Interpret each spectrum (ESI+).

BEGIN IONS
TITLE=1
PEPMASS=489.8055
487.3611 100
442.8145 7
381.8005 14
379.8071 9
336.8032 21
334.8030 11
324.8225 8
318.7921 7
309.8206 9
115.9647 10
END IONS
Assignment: Reads as inorganic or metal-containing ion. Confidence 0.80. RT = 639 s

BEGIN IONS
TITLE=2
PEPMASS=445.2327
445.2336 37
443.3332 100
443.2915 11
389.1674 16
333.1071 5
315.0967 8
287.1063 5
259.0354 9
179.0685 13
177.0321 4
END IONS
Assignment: Mass differences fit C4H8 to 389.1674. Tentative composition C20H39NaO7P+. Some main peaks are unassigned, so the spectrum may be mixed. RT = 635 s

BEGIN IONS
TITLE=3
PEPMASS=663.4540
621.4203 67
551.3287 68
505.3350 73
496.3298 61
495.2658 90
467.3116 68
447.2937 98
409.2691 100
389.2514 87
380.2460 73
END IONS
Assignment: Fragment formulas: 551.3287 C34H48O4P+, 495.2658 C30H40O4P+. Likely Tris(2,4-di-tert-butylphenyl)phosphate, CC(C)(C)c1ccc(OP(=O)(Oc2ccc(C(C)(C)C)cc2C(C)(C)C)Oc2ccc(C(C)(C)C)cc2C(C)(C)C)c(C(C)(C)C)c1 or a close isomer (C42H63O4P, [M+H]+). Confidence 0.77. RT = 683 s.
Structure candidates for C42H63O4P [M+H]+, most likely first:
  Tris(2,4-di-tert-butylphenyl)phosphate, CC(C)(C)c1ccc(OP(=O)(Oc2ccc(C(C)(C)C)cc2C(C)(C)C)Oc2ccc(C(C)(C)C)cc2C(C)(C)C)c(C(C)(C)C)c1: 0.47
  other: 0.53

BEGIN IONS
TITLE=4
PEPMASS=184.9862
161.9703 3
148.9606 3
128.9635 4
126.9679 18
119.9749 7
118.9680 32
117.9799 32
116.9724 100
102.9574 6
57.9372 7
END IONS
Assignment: Reads as inorganic or metal-containing ion. Confidence 0.80. RT = 680 s

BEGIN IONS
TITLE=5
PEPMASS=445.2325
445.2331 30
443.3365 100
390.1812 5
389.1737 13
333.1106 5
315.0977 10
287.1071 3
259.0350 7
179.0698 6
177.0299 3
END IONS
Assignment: Mass differences fit C4H8 to 389.1737. Tentative composition C20H39NaO7P+. Some main peaks are unassigned, so the spectrum may be mixed. RT = 674 s

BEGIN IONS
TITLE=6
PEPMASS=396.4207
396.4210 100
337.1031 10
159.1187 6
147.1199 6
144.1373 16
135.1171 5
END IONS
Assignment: Ion formula C26H54NO+; adduct and structure open. A better scan would help confirm this. RT = 624 s

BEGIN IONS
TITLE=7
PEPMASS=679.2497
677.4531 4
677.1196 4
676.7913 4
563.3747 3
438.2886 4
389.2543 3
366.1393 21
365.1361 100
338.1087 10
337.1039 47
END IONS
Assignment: Ranked ion formulas (unconfirmed): C33H40N2NaO12+ (score 0.10, explains 75%). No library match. RT = 687 s

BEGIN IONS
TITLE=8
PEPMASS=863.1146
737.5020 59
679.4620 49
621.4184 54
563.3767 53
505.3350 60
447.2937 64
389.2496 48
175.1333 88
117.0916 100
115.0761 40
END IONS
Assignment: Formula: undetermined. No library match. RT = 618 s

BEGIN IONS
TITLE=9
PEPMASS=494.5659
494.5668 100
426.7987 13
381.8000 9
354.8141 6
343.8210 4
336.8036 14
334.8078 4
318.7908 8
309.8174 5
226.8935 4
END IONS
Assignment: Reads as inorganic or metal-containing ion. A better scan would help confirm this. Confidence 0.56. RT = 658 s

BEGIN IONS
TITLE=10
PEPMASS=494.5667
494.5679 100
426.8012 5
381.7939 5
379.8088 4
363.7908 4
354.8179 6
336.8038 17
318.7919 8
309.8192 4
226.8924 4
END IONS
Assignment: Reads as inorganic or metal-containing ion. A better scan would help confirm this. Confidence 0.70. RT = 703 s

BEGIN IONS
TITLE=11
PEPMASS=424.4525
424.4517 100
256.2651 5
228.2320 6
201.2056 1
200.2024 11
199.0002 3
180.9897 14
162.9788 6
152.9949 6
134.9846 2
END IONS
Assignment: Ion formula C28H58NO+; adduct and structure open. A better scan would help confirm this. RT = 652 s

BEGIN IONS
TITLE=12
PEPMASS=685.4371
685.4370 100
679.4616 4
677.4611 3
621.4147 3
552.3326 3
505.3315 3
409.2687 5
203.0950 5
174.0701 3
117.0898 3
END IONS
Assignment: Tentative composition C42H63NaO4P+. Another ion of the same compound would help confirm this. Confidence 0.89. RT = 683 s

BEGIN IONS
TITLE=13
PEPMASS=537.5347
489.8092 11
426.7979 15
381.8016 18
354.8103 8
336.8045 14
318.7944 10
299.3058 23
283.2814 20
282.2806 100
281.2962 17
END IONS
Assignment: [M+H]+ of C34H68N2O2; a weak lead is N-[2-(hexadecanoylamino)ethyl]hexadecanamide, CCCCCCCCCCCCCCCC(=O)NCCNC(=O)CCCCCCCCCCCCCCC or something close to it. Confidence 0.66. RT = 681 s.
Structure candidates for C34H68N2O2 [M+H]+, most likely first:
  N-[2-(hexadecanoylamino)ethyl]hexadecanamide, CCCCCCCCCCCCCCCC(=O)NCCNC(=O)CCCCCCCCCCCCCCC: 0.66
  other: 0.34

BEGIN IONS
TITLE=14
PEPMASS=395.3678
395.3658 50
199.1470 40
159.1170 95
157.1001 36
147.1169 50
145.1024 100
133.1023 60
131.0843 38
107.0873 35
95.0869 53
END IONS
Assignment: Tentative composition C29H47+. Confidence 0.55. RT = 618 s.
Structure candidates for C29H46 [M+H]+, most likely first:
  CCC(C=CC(C)C1CCC2C3CC=C4C=CCCC4(C)C3CCC12C)C(C)C: 0.10
  CCC(C=CC(C)C1CCC2C3CC=C4CC=CCC4(C)C3CCC12C)C(C)C: 0.07
  CCC(C=CC(C)C1CCC2C3C=CC45CC4CCC5(C)C3CCC12C)C(C)C: 0.06
  CC=C(CCC(C)C1CCC2C3CC=C4C=CCCC4(C)C3CCC12C)C(C)C: 0.05
  other: 0.72

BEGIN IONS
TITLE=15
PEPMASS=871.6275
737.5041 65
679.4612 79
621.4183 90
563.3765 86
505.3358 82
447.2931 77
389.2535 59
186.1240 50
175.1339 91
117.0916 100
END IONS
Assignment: Formula: undetermined. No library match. RT = 618 s

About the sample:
Organism: Homo sapiens
Acquired on: maXis
Preparation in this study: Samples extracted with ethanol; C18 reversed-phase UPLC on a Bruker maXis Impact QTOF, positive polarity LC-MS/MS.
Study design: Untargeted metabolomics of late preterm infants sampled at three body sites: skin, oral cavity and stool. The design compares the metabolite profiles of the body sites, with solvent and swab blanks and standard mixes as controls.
Clinical group: healthy late preterm infant
Material: oral cavity swab
Method: C18 RP-UPLC maXis Impact positive mode
